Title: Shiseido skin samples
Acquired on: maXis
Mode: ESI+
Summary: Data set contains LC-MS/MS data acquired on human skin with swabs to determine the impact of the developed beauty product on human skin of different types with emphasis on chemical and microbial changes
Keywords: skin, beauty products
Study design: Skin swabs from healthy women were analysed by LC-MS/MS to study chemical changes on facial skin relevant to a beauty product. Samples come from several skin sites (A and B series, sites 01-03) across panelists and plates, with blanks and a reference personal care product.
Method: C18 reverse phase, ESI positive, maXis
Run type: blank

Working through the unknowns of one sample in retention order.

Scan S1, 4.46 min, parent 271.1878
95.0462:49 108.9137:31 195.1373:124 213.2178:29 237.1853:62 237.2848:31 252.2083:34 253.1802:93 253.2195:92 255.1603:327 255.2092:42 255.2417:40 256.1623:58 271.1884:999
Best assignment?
Ranked ion formulas (unconfirmed): C15H27O4+ (40% of fragment height).

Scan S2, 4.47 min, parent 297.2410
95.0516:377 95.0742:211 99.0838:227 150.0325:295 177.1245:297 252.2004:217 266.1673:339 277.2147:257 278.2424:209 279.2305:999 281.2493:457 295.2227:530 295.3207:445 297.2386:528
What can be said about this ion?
Losses from the precursor: H2O to 279.2305.

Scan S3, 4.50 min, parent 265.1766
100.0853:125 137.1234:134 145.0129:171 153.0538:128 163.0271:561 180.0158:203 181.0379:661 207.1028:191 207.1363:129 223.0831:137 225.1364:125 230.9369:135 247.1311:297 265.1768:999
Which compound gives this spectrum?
Ion formula probably C14H26NaO3+. Another ion of the same compound would help confirm this. Much of the strong signal is not assigned to this ion.
